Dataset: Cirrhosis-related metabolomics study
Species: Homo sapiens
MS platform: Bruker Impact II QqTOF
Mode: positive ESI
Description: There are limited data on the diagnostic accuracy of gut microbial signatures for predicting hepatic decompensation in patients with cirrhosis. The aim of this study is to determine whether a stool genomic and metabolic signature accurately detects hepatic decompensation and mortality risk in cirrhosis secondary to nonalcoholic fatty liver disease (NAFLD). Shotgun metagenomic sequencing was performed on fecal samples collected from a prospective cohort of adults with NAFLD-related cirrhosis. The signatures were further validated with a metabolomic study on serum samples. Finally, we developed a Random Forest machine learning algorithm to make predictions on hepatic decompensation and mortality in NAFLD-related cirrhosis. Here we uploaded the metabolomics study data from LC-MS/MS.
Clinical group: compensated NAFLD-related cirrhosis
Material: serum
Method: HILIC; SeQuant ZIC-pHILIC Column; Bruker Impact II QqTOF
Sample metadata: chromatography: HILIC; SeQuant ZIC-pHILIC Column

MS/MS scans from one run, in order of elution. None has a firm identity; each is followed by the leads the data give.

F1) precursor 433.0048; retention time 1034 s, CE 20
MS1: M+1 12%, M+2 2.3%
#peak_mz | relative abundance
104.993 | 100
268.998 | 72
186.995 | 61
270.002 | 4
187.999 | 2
Reads as salt cluster ion (C10H15O10Na6+). Confidence 0.87.

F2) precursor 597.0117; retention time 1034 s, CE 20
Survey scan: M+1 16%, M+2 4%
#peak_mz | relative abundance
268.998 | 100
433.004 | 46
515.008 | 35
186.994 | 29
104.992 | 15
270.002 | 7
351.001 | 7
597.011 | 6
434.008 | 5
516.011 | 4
Reads as salt cluster ion (C14H21O14Na8+). Confidence 0.87.

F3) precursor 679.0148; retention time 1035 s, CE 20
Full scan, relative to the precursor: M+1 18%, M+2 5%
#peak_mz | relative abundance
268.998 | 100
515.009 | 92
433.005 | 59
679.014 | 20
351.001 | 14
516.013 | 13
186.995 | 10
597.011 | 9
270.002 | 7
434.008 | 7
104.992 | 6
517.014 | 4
Reads as salt cluster ion (C16H24O16Na9+). Confidence 0.87.

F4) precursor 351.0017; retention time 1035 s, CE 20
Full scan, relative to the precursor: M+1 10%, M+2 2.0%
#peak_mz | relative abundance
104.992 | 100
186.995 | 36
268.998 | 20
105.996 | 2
Reads as salt cluster ion (C8H12O8Na5+). Confidence 0.88.

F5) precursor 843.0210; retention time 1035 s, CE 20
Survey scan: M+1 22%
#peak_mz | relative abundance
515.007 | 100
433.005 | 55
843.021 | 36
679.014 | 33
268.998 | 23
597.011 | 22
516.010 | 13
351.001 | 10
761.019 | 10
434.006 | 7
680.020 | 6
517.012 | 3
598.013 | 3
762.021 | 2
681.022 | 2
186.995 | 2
Reads as salt cluster ion (C20H30O20Na11+). Confidence 0.88.

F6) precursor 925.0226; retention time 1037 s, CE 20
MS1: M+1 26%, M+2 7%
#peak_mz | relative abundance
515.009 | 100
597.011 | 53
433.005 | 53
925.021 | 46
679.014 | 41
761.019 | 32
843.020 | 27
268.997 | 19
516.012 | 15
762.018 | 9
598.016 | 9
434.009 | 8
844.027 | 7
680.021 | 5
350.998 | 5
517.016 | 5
Reads as salt cluster ion (C22H33O22Na12+). Confidence 0.77.

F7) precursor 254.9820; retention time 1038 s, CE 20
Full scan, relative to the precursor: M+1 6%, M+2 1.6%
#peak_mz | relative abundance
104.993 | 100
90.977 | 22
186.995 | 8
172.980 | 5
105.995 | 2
Reads as salt cluster ion (C5H7O6Na4+). Confidence 0.97.

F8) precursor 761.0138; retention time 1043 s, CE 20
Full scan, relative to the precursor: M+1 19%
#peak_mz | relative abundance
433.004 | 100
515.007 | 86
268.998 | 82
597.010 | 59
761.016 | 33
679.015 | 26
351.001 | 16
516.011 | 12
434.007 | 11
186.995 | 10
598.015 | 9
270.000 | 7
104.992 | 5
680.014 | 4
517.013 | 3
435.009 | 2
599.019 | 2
Reads as salt cluster ion (C18H27O18Na10+). Confidence 0.67.

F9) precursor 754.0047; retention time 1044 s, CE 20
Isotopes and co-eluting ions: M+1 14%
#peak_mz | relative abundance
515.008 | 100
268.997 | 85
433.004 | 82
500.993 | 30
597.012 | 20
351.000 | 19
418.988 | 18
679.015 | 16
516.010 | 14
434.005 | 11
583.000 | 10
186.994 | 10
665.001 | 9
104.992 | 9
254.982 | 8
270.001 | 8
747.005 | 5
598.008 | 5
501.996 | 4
Reads as multiply charged ion. This ion alone may not settle the call. Confidence 0.90.

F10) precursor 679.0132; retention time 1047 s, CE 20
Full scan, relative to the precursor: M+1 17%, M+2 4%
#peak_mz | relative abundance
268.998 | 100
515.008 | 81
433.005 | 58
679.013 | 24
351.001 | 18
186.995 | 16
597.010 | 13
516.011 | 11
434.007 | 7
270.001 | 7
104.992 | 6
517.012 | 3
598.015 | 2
Reads as salt cluster ion (C16H24O16Na9+). Confidence 0.87.

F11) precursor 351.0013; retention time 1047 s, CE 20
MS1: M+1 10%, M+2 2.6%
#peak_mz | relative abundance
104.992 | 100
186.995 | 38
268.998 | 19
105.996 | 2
Reads as salt cluster ion (C8H12O8Na5+). Confidence 0.88.

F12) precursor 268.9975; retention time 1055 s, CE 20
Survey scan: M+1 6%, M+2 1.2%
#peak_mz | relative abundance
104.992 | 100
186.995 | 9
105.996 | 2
Reads as salt cluster ion (C6H9O6Na4+). This scan alone may not settle the call. Confidence 0.95.

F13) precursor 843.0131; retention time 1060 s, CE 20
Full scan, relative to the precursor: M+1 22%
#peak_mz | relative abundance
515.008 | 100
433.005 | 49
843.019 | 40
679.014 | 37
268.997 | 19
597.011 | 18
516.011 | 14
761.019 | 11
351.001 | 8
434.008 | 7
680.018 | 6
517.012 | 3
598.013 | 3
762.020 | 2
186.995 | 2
Reads as salt cluster ion (C20H30O20Na11+). Confidence 0.88.

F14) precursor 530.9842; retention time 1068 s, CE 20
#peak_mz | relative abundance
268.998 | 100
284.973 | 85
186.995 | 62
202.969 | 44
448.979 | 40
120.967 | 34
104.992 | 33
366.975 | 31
Reads as inorganic or metal-containing ion. Confidence 0.80.

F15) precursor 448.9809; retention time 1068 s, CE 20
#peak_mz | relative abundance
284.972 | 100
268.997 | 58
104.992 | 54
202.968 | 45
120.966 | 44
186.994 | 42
Reads as inorganic or metal-containing ion. Confidence 0.80.

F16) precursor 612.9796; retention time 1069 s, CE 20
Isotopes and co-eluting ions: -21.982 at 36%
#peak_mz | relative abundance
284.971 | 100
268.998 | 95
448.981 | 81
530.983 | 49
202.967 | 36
Reads as inorganic or metal-containing ion. Confidence 0.80.
